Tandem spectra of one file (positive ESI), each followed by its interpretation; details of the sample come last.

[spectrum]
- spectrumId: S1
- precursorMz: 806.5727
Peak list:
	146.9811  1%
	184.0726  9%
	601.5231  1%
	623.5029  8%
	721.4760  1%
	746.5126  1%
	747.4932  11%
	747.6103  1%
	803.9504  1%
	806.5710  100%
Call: Likely the lipid PC 36:3 (C44H82NO8P, [M+Na]+). Confidence 0.82. Elutes at 8.3 min.
Peak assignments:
  146.9811 C2H5NaO4P+
  721.4760 C39H71NaO8P+ (C5H11N lost)
  746.5126 C41H74NNaO7P+ (C3H8O lost)
  747.4932 C41H73NaO8P+ (C3H9N lost)
  806.5710 precursor

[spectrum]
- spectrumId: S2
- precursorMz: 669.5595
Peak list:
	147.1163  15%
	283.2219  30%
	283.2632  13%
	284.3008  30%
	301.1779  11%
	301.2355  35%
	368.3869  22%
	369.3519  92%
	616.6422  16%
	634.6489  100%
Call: Best ion formula, uncertain: C47H73O2+. A better scan would help confirm this. Elutes at 9.0 min.

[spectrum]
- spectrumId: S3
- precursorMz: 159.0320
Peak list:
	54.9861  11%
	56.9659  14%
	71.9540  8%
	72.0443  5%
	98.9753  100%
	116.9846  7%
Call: Likely inorganic or metal-containing ion. Confidence 0.80. Elutes at 8.3 min.

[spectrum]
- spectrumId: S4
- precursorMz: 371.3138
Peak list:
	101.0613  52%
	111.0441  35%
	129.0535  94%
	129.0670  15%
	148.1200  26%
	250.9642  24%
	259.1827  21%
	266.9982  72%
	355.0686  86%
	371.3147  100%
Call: Likely formula C22H42O4 ([M+H]+, ion C22H43O4+). Elutes at 8.1 min.

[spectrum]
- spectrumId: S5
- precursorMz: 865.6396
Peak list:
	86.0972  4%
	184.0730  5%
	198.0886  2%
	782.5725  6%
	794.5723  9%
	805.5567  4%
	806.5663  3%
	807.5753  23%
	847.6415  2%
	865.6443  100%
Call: Losses from the precursor: C3H9N to 806.5663. By mass alone: 86.0972 C5H12N+. Elutes at 6.0 min.

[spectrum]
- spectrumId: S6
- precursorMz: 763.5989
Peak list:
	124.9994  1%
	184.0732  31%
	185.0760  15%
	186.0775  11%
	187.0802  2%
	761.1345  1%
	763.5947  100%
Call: Best ion formula, uncertain: C41H84N2O8P+. Confidence 0.68. Elutes at 6.8 min.
Peak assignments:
  184.0732 C5H15NO4P+
  763.5947 precursor

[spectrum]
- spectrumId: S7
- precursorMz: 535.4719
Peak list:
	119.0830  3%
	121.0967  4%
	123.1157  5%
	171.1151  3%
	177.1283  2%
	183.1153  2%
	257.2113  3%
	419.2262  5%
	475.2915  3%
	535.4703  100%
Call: By mass alone: 121.0967 C4H13N2O2+. Elutes at 9.7 min.

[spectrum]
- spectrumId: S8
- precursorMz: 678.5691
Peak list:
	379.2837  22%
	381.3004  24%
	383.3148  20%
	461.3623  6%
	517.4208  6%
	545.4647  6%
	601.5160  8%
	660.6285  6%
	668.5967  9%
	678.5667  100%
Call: Best ion formula, uncertain: C41H76NO6+. Confidence 0.80. Elutes at 8.1 min.
Peak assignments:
  379.2837 C23H39O4+
  381.3004 C23H41O4+
  383.3148 C23H43O4+
  461.3623 C29H49O4+
  517.4208 C33H57O4+
  601.5160 C39H69O4+ (C2H7NO2 lost)
  678.5667 precursor

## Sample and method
Preparation in this study: Serum lipid extraction.
Run details: method: LC-QTOF positive mode; run type: pooled QC
Title: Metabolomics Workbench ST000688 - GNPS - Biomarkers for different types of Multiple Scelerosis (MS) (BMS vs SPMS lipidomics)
Keywords: Metabolomics Workbench, ST000688, MS analysis
Accession: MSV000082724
